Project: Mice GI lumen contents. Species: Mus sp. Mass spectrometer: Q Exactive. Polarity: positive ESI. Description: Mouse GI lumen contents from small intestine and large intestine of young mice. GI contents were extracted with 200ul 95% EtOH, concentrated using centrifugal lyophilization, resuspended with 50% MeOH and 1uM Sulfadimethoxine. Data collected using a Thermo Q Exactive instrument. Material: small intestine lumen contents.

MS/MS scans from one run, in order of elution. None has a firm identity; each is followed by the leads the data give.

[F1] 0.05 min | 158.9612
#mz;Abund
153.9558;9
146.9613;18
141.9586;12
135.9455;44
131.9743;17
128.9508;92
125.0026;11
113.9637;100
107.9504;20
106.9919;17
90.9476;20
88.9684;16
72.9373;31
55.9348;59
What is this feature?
Reads as inorganic or metal-containing ion.

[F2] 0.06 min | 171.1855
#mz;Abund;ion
171.1855;6;C10H23N2+ (precursor)
148.9770;21;
142.1466;8;
130.9665;24;
128.1435;7;C8H18N+
125.9610;2;
107.9504;6;
101.1153;7;
100.1120;100;C6H14N+
89.9398;9;
88.9525;4;
86.0964;4;C5H12N+
84.9597;4;
72.0810;7;C4H10N+
Annotation?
Likely formula C10H22N2 ([M+H]+, ion C10H23N2+). A better scan would help confirm this.
Chance of each structure for C10H22N2 [M+H]+: N,N,N',N'-tetraethylethene-1,2-diamine, CCN(C=CN(CC)CC)CC (16%); something else (84%)

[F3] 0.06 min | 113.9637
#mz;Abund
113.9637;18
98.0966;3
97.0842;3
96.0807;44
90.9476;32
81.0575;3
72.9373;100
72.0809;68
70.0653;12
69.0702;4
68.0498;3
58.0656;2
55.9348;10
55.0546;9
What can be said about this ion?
Reads as iron adduct ion (FeC2H4NO+). A better scan would help confirm this.

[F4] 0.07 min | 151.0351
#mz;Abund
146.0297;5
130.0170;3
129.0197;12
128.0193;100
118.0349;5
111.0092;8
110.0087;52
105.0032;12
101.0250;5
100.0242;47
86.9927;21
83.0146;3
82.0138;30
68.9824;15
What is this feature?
Reads as magnesium adduct ion (MgC5H7N2O2+).

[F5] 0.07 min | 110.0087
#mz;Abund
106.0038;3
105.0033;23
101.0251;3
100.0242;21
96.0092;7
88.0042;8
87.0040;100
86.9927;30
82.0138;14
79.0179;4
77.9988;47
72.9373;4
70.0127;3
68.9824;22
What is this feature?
Reads as magnesium adduct ion (MgC3H4NO2+).

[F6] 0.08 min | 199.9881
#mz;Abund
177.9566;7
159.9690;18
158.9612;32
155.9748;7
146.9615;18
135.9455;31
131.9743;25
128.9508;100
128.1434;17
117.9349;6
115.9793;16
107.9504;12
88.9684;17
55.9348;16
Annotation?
Reads as inorganic or metal-containing ion.

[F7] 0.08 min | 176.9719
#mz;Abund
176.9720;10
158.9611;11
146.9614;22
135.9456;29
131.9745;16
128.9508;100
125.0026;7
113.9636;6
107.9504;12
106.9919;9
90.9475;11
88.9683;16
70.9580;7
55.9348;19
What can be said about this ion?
Reads as inorganic or metal-containing ion.

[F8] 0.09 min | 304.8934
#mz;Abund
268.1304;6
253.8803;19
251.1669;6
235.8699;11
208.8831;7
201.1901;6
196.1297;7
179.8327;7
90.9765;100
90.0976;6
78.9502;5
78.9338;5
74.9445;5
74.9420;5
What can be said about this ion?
Reads as inorganic or metal-containing ion.

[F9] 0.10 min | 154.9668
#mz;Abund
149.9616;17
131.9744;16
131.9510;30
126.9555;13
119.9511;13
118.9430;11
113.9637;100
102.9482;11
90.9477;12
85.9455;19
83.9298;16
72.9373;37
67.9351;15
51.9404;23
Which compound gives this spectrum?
Reads as inorganic or metal-containing ion.

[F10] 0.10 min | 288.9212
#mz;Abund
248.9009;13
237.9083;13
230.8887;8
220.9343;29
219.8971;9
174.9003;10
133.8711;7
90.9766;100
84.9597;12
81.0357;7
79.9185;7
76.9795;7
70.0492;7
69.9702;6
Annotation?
Reads as inorganic or metal-containing ion.

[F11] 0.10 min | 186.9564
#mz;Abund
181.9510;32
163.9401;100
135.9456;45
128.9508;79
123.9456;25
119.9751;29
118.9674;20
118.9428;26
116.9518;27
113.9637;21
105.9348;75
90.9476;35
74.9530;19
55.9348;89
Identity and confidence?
Reads as inorganic or metal-containing ion.

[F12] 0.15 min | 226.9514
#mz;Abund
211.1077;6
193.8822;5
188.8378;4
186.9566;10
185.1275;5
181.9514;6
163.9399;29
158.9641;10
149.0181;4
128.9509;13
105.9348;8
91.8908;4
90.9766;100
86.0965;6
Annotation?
Reads as inorganic or metal-containing ion.

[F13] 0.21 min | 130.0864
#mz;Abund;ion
130.0863;45;C6H12NO2+ (precursor)
114.1026;6;
112.1120;2;
87.0040;3;
85.0841;5;
84.0808;100;C5H10N+
84.0444;4;
72.0809;18;C4H10N+
60.0560;7;
Best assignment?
Tentatively Pipecolic acid, O=C(O)C1CCCCN1 (C6H11NO2, [M+H]+). Class: Carboxylic acids and derivatives.
Chance of each structure for C6H11NO2 [M+H]+: Pipecolic acid, O=C(O)C1CCCCN1 (63%); something else (37%)

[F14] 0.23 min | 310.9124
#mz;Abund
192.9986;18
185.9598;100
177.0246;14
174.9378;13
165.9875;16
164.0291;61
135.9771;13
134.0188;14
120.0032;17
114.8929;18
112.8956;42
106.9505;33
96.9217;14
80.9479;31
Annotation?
Reads as inorganic or metal-containing ion.

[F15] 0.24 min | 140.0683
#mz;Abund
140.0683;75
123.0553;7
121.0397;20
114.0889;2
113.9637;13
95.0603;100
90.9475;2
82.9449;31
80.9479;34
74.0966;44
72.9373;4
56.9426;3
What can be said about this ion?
The ion is C5H11NNaO2+. Another ion of the same compound would help confirm this. Some main peaks are unassigned, so the spectrum may be mixed.

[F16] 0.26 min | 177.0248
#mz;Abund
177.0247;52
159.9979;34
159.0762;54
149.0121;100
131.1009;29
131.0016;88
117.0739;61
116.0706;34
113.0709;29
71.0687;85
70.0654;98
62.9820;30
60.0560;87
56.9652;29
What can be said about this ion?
Mass differences fit NH3 to 159.9979. Formula: undetermined. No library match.

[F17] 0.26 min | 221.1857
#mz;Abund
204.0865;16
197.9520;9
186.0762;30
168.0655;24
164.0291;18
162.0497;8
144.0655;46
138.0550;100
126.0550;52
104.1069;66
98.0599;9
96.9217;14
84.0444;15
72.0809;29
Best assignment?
Small ions: 104.1069 C5H14NO+, 72.0809 C4H10N+. Formula: undetermined. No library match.

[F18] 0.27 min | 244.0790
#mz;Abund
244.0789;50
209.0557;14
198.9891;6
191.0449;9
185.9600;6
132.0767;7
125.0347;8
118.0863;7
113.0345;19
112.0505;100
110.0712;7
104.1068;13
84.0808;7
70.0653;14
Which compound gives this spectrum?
Best ion formula, uncertain: C8H15NNaO6+. A better scan would help confirm this.

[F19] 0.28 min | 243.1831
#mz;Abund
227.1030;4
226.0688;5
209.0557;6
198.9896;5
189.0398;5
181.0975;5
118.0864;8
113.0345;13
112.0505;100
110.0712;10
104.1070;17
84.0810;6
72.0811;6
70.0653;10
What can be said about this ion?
Small ions: 118.0864 C5H12NO2+, 113.0345 C4H5N2O2+, 112.0505 C4H6N3O+, 110.0712 C5H8N3+, 104.1070 C5H14NO+, 84.0810 C5H10N+, 72.0811 C4H10N+, 70.0653 C4H8N+. Formula: undetermined. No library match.

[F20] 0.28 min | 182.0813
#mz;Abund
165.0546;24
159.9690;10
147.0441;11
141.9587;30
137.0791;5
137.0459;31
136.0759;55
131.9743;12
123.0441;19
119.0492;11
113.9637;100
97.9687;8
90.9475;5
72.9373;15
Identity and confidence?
The ion is C9H12NO3+. Some main peaks are unassigned, so the spectrum may be mixed.

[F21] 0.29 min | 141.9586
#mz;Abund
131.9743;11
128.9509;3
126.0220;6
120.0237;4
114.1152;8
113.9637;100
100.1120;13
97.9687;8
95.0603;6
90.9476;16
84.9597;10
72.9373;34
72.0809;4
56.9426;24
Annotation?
Reads as inorganic or metal-containing ion.

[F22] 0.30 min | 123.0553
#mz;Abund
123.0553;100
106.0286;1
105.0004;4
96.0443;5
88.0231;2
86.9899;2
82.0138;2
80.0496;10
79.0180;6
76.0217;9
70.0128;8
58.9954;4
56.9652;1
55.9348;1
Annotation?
Likely Nicotinamide, NC(=O)c1cccnc1 (C6H6N2O, [M+H]+).

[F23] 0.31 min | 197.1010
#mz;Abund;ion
197.1009;7;C6H14N4NaO2+ (precursor)
180.0742;8;C6H11N3NaO2+
179.0901;26;C6H12N4NaO+
155.9739;5;
153.1390;5;
138.0527;12;C5H9NNaO2+
137.0687;10;C5H10N2NaO+
137.0459;100;
129.9791;5;
125.1074;6;
85.0285;6;C4H5O2+
80.9478;6;
72.0811;5;C4H10N+
62.0604;80;C2H8NO+
What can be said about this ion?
Likely formula C6H14N4O2 ([M+Na]+, ion C6H14N4NaO2+).
Chance of each structure for C6H14N4O2 [M+Na]+: Arginine, NC(N)=NCCCC(N)C(=O)O (23%); something else (77%)

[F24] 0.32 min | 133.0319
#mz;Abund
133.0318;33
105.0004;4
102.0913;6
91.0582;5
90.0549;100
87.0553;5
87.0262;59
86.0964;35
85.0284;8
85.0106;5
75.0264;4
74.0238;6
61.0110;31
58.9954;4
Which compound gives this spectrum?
Mass differences fit CH2O2 to 87.0262. Small ions: 85.0284 C4H5O2+. Formula: undetermined. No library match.

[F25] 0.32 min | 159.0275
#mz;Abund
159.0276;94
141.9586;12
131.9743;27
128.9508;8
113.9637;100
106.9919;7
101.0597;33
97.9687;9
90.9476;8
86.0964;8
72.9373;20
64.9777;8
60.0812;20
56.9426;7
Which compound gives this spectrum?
Reads as inorganic or metal-containing ion.

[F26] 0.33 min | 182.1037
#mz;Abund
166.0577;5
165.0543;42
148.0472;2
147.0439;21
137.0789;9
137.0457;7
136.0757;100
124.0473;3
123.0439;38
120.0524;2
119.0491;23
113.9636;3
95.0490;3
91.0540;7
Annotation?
Small ions: 137.0457 C5H5N4O+, 136.0757 C8H10NO+, 123.0439 C7H7O2+. Formula: undetermined. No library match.

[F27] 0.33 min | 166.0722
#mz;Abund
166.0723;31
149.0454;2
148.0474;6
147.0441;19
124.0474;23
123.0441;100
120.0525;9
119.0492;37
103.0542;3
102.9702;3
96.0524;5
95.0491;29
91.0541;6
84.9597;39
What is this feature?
Best ion formula, uncertain: C6H8N5O+.

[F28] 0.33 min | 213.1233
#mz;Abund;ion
213.1233;38;C10H17N2O3+ (precursor)
128.9508;6;
116.0706;27;C5H10NO2+
72.0809;4;
71.0686;4;
70.0653;100;C4H8N+
Best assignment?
[M+H]+ of C10H16N2O3; a weak lead is Pro-Pro, O=C(O)C1CCCN1C(=O)C1CCCN1 or something close to it.
Chance of each structure for C10H16N2O3 [M+H]+: Pro-Pro, O=C(O)C1CCCN1C(=O)C1CCCN1 (61%); something else (39%)

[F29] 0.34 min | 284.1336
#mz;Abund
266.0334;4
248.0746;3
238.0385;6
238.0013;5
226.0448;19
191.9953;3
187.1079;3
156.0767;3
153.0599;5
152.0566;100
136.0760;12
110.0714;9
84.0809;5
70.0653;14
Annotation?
Small ions: 136.0760 C8H10NO+, 110.0714 C5H8N3+, 70.0653 C4H8N+. Formula: undetermined. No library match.
